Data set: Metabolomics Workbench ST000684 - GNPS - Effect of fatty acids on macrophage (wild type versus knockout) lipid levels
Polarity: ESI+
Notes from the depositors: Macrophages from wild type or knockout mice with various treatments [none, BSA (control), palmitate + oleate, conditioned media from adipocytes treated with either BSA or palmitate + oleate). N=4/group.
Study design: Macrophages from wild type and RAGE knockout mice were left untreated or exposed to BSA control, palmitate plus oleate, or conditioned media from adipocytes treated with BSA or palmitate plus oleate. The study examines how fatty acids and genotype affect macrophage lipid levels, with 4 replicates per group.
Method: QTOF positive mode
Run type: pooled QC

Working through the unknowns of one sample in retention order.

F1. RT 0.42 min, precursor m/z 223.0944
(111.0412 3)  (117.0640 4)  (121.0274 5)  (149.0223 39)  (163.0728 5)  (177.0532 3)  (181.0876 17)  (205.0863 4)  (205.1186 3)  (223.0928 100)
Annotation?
Tentative composition C10H16NaO4+. The call may need more than this one scan.

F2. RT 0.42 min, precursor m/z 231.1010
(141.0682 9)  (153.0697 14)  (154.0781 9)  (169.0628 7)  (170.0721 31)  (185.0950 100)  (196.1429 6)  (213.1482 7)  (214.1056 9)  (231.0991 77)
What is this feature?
Formula candidates: C14H15O3+ 0.90. Under C14H15O3+: peaks explained: 185.0950 C13H13O+, 153.0697 C12H9+. Mass differences fit CH2O2 to 185.0950.

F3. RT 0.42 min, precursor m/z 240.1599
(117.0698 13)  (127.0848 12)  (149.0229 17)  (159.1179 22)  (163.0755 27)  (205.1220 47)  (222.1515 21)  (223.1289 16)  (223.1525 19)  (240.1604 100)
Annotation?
Composition C13H22NO3+; not identified further.

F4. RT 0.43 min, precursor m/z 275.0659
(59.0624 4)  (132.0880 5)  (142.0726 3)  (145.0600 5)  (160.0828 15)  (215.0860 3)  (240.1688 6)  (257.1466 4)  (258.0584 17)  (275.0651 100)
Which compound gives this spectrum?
No confident match or formula.

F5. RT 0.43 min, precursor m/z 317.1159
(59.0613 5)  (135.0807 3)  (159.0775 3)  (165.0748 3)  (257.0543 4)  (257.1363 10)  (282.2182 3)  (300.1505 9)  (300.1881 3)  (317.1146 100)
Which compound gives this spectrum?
By mass alone: 135.0807 C9H11O+.

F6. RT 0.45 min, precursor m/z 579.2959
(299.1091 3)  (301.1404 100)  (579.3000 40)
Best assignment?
Tentative composition C32H44NaO8+. A better scan would help confirm this. Estimated probability 0.77.
Assigned peaks: 301.1404 C16H22NaO4+

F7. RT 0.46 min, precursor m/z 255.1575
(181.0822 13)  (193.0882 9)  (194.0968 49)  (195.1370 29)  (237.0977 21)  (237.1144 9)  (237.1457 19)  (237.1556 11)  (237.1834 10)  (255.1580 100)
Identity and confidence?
Mass differences fit H2O to 237.1457.

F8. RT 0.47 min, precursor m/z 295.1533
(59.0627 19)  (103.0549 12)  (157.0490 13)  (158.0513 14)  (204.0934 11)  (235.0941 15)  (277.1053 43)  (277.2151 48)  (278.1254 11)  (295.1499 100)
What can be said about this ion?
Mass differences fit NH3 to 278.1254. By mass alone: 103.0549 C8H7+.
